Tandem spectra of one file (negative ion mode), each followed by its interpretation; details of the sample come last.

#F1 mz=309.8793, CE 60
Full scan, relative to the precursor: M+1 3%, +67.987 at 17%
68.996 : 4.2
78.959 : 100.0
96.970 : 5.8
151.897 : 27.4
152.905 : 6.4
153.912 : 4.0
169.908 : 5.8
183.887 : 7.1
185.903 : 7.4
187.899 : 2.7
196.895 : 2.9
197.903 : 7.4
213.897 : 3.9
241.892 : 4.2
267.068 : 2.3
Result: Likely inorganic or metal-containing ion. Confidence 0.80. Retention time: 0.3 min.

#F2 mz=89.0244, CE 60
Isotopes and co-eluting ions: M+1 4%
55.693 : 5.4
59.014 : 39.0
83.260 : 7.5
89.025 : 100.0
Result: Likely formula C3H6O3 ([M-H]-, ion C3H5O3-). A better scan would help confirm this. Confidence 0.90. Retention time: 0.3 min.
Peak assignments: m/z 89.025 C3H5O3- (precursor); m/z 59.014 C2H3O2-
Ranked candidates for C3H6O3 [M-H]-: 31% Dihydroxyacetone, O=C(CO)CO; 10% cyclopropane-1,1,2-triol, OC1CC1(O)O; 8% Methoxyacetic acid, COCC(=O)O; 51% not listed

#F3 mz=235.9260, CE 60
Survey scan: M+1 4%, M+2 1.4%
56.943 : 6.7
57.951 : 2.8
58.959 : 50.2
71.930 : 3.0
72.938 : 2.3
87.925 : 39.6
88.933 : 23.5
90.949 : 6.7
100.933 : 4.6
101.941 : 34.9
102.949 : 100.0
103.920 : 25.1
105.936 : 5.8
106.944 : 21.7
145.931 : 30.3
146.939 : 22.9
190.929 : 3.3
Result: Likely inorganic or metal-containing ion. Confidence 0.80. Retention time: 0.3 min.

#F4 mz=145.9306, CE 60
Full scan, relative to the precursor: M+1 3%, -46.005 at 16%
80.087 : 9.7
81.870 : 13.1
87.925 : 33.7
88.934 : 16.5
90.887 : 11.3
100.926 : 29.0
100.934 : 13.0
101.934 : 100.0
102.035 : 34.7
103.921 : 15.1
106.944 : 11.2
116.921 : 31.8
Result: Likely inorganic or metal-containing ion. Confidence 0.80. Retention time: 0.3 min.

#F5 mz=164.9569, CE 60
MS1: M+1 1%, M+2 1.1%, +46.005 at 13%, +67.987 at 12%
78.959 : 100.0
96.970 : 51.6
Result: [M+Na-2H]- of CH5O6P; a weak lead is dihydroxymethyl dihydrogen phosphate, O=P(O)(O)OC(O)O or something close to it. This ion alone may not settle the call. Confidence 0.51. Retention time: 0.3 min.
Peak assignments: m/z 96.970 H2O4P-; m/z 78.959 O3P-

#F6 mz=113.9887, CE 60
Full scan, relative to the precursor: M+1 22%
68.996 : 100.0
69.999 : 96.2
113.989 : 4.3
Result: Likely Trifluoroacetic acid, O=C(O)C(F)(F)F (C2HF3O2, [M-H]-). Class: Carboxylic acids and derivatives. The selected precursor is its M+1 isotope peak. Confidence 0.76. Retention time: 0.3 min.

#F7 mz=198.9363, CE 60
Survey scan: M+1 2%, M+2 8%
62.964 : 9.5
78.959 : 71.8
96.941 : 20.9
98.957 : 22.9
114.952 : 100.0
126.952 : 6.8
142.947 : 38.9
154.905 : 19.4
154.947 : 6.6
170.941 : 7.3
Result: Likely inorganic or metal-containing ion. Confidence 0.80. Retention time: 0.4 min.

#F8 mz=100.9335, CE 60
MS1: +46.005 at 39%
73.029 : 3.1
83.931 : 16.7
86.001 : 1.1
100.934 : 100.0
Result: Likely inorganic or metal-containing ion. A better scan would help confirm this. Confidence 0.76. Retention time: 0.4 min.

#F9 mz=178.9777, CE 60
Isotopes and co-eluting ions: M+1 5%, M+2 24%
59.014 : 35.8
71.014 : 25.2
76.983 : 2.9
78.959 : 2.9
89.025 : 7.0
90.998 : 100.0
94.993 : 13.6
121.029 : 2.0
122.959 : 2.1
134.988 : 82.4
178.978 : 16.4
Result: Precursor loses CO2 to 134.988. Fragments with one fitting formula: 59.014 C2H3O2-. No formula scored well. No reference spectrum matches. Retention time: 0.4 min.

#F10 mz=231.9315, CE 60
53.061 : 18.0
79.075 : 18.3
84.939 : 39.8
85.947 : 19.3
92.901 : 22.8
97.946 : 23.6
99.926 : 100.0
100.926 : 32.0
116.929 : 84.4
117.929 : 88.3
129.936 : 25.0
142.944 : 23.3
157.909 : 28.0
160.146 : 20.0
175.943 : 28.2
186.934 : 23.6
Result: Likely inorganic or metal-containing ion. Confidence 0.65. Retention time: 0.4 min.

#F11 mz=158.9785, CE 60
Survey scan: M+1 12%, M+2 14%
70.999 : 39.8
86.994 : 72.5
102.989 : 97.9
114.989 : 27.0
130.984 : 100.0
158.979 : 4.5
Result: Likely magnesium adduct ion: MgC3H3O6-. Confidence 0.86. Retention time: 0.4 min.

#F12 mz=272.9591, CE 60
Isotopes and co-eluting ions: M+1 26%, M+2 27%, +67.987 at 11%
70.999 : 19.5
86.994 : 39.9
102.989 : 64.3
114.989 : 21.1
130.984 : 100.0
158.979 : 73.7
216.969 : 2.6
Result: Likely inorganic or metal-containing ion. Confidence 0.80. Retention time: 0.4 min.

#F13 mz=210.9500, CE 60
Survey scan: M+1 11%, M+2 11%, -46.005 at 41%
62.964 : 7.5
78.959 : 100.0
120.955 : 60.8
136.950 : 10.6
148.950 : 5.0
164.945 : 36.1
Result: Likely inorganic or metal-containing ion. Confidence 0.80. Retention time: 0.4 min.

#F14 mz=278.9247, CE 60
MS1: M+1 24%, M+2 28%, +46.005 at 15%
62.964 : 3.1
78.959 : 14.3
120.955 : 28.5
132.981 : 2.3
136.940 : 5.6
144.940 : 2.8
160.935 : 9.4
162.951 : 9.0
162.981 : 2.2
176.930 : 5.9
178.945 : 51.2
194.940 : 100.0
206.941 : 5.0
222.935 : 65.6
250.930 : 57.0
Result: Likely inorganic or metal-containing ion. Confidence 0.80. Retention time: 0.4 min.

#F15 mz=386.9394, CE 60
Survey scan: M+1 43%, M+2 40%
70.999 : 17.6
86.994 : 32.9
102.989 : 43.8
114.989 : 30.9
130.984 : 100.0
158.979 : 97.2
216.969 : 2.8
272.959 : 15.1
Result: Likely inorganic or metal-containing ion. Confidence 0.80. Retention time: 0.4 min.

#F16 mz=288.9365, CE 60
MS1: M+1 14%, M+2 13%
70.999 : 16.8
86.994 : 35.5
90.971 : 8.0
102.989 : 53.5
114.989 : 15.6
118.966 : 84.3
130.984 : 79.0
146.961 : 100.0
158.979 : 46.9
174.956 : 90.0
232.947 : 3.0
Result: Likely inorganic or metal-containing ion. Confidence 0.80. Retention time: 0.4 min.

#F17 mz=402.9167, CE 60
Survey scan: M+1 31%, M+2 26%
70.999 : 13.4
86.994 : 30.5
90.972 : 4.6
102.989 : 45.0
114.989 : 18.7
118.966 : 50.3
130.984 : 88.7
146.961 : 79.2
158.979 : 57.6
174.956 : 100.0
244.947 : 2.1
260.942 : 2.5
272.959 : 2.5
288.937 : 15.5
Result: Likely inorganic or metal-containing ion. Confidence 0.80. Retention time: 0.4 min.

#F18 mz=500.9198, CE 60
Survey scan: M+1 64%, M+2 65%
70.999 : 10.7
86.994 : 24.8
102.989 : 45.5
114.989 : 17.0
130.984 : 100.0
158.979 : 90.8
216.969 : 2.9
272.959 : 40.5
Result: Likely inorganic or metal-containing ion. Confidence 0.80. Retention time: 0.4 min.

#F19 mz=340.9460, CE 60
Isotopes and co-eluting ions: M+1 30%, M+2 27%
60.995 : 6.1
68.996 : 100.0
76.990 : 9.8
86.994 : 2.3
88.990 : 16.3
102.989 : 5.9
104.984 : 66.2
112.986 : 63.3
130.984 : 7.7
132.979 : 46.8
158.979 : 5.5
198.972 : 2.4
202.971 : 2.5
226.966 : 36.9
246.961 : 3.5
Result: Likely inorganic or metal-containing ion. Confidence 0.80. Retention time: 0.4 min.

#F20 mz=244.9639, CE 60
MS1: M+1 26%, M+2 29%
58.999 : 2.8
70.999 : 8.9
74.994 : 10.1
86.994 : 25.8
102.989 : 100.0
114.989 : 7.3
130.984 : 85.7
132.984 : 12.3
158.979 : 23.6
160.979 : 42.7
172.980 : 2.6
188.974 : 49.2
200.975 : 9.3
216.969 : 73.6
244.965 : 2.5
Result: Likely inorganic or metal-containing ion. Confidence 0.80. Retention time: 0.4 min.

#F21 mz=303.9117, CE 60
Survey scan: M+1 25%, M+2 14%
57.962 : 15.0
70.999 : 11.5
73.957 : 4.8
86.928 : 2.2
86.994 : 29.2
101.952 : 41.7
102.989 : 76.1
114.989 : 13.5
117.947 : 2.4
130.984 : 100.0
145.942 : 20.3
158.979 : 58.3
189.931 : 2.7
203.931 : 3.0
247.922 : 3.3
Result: Likely inorganic or metal-containing ion. Confidence 0.80. Retention time: 0.4 min.

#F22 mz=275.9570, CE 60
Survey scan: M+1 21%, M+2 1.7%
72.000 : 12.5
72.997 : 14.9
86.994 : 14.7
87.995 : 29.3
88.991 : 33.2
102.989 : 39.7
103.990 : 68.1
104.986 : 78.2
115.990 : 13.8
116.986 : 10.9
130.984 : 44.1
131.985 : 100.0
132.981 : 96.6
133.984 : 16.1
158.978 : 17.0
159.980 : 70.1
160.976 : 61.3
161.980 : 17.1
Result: Likely inorganic or metal-containing ion. Confidence 0.80. Retention time: 0.4 min.

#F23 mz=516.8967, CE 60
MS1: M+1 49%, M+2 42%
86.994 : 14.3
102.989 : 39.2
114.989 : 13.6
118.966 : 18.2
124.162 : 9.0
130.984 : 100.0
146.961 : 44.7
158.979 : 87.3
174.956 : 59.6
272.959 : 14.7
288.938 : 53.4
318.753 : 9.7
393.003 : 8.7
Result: Likely inorganic or metal-containing ion. Confidence 0.80. Retention time: 0.4 min.

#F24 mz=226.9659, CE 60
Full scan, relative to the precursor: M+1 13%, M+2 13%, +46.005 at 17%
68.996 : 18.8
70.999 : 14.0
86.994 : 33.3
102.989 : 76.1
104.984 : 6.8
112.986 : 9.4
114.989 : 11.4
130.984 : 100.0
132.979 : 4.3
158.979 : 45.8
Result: Likely inorganic or metal-containing ion. A better scan would help confirm this. Confidence 0.78. Retention time: 0.4 min.

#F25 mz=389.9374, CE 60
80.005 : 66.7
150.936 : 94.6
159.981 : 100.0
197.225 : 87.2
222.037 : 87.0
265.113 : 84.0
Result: Likely inorganic or metal-containing ion. A better scan would help confirm this. Confidence 0.78. Retention time: 0.4 min.

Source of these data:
Source: Quercus ilex
Acquired on: Thermo Q Exactive Orbitrap
Preparation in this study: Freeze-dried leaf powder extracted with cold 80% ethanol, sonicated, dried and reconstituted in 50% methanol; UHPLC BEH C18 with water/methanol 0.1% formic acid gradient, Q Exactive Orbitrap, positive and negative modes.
Sample: treatment: combined stress (P. cinnamomi inoculation plus drought); method: negative mode; material: leaf; time: day 12; chromatography: Reversed phase; ACQUITY UPLC BEH C18 (100 x 2.1mm,1.7um)
Title: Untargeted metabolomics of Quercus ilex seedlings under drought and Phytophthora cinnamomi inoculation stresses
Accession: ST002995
